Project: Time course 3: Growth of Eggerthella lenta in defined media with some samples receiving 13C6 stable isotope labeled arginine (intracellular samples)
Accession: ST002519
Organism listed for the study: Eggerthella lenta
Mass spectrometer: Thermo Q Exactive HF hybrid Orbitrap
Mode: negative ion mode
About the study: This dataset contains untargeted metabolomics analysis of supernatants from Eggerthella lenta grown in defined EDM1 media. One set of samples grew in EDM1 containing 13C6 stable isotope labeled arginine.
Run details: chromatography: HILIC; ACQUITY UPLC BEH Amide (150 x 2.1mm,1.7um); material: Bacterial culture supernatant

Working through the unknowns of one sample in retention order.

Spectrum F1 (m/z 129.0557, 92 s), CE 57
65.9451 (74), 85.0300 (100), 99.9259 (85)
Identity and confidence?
The ion is C6H9O3-. This scan alone may not settle the call. The spectrum may be mixed.

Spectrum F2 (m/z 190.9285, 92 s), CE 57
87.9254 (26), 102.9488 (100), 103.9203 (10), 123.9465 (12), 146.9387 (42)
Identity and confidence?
Reads as inorganic or metal-containing ion.

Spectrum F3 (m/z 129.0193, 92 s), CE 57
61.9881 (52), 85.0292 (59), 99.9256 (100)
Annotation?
The ion is C5H5O4-. The spectrum may be mixed.

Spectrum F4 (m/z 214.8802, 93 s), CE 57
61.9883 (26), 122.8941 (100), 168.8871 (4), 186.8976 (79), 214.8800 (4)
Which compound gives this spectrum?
Reads as inorganic or metal-containing ion.

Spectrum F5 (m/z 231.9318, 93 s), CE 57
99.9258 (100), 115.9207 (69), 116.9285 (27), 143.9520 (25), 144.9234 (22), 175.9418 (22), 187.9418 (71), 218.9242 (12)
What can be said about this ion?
Reads as inorganic or metal-containing ion.

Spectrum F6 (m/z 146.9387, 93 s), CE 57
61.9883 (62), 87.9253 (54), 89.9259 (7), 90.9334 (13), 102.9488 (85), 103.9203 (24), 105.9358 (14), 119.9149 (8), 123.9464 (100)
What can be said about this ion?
Reads as inorganic or metal-containing ion.

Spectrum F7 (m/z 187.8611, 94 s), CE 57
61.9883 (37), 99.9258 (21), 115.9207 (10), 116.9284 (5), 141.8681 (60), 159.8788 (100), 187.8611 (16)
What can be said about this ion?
Reads as inorganic or metal-containing ion.

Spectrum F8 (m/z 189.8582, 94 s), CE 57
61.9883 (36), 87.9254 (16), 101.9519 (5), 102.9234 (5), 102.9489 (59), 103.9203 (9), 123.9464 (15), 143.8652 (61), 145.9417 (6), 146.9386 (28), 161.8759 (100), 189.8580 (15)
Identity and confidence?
Reads as inorganic or metal-containing ion.

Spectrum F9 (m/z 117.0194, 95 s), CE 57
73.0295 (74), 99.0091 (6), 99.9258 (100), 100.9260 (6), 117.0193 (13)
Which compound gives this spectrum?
Likely Succinic acid, O=C(O)CCC(=O)O (C4H6O4, [M-H]-).

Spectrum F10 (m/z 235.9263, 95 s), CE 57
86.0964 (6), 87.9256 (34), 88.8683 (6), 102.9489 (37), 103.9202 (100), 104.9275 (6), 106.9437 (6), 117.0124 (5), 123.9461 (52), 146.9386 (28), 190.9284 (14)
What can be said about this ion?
Reads as inorganic or metal-containing ion.

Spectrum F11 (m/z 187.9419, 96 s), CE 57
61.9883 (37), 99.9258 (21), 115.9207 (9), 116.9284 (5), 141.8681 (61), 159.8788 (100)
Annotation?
Reads as inorganic or metal-containing ion. The spectrum may be mixed.

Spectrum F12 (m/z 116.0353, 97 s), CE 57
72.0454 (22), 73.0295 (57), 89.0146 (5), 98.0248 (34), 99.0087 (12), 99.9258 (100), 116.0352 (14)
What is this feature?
The ion is C4H6NO3-.
Annotated peaks: 116.0352 = C4H6NO3- (precursor); 99.0087 = C4H3O3- (loss of NH3); 98.0248 = C4H4NO2- (loss of H2O); 73.0295 = C3H5O2- (loss of HNCO); 72.0454 = C3H6NO- (loss of CO2)

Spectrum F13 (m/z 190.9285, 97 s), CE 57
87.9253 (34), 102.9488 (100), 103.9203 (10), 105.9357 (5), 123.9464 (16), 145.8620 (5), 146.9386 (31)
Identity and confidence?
Reads as inorganic or metal-containing ion.

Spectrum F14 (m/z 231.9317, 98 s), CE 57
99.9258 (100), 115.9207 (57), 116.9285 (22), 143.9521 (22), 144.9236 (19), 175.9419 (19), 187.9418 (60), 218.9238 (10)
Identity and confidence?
Reads as inorganic or metal-containing ion.

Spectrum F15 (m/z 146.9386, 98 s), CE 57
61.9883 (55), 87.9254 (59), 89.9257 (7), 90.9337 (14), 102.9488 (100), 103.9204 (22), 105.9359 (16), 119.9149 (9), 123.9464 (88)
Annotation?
Reads as inorganic or metal-containing ion.

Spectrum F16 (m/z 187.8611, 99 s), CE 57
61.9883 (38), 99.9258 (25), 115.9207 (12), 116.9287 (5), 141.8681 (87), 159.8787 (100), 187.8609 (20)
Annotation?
Reads as inorganic or metal-containing ion.

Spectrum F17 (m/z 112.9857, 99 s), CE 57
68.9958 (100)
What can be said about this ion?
Likely Trifluoroacetic acid, O=C(O)C(F)(F)F (C2HF3O2, [M-H]-). Class: Carboxylic acids and derivatives. This scan alone may not settle the call.
Structure candidates for C2HF3O2 [M-H]-, most likely first: Trifluoroacetic acid, O=C(O)C(F)(F)F: 72%; none of these: 28%
Annotated peaks: 68.9958 = CF3- (loss of CO2)

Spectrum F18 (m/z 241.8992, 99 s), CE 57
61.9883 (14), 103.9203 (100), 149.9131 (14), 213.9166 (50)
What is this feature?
Reads as inorganic or metal-containing ion.

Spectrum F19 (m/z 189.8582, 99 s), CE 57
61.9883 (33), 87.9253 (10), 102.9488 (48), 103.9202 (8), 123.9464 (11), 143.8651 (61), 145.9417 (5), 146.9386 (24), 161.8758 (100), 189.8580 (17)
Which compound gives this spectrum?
Reads as inorganic or metal-containing ion.

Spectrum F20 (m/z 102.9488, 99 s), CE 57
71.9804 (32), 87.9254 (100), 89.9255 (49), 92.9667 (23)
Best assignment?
Reads as inorganic or metal-containing ion.

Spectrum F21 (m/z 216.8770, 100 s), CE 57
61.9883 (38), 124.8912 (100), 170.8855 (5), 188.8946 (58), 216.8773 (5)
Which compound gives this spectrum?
Reads as inorganic or metal-containing ion.

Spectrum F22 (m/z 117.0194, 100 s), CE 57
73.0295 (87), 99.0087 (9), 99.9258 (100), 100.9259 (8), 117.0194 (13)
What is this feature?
Likely Succinic acid, O=C(O)CCC(=O)O (C4H6O4, [M-H]-).

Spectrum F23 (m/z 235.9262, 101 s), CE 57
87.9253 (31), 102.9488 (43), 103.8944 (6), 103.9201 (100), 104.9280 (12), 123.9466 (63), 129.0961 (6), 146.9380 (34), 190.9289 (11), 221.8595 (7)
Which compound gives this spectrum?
Reads as inorganic or metal-containing ion.

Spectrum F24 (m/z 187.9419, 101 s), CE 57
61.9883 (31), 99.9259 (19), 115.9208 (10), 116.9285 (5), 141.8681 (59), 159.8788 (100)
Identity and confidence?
Reads as inorganic or metal-containing ion. The spectrum may be mixed.

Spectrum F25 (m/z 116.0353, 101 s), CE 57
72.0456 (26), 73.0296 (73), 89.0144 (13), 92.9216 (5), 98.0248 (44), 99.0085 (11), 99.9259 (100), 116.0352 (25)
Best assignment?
The ion is C4H6NO3-.
Annotated peaks: 116.0352 = C4H6NO3- (precursor); 99.0085 = C4H3O3- (loss of NH3); 98.0248 = C4H4NO2- (loss of H2O); 73.0296 = C3H5O2- (loss of HNCO); 72.0456 = C3H6NO- (loss of CO2)

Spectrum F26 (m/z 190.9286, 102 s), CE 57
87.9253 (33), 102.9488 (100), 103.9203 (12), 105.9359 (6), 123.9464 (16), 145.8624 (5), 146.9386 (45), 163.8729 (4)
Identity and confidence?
Reads as inorganic or metal-containing ion.

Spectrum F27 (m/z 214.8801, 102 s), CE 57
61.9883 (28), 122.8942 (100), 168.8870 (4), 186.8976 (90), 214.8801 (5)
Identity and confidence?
Reads as inorganic or metal-containing ion.

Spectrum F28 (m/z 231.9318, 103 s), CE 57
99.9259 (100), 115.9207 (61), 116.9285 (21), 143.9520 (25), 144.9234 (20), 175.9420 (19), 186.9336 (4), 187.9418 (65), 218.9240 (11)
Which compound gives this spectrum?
Reads as inorganic or metal-containing ion.

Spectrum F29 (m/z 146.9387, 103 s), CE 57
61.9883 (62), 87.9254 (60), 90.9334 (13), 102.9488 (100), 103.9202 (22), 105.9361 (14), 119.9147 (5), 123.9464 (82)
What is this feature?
Reads as inorganic or metal-containing ion.
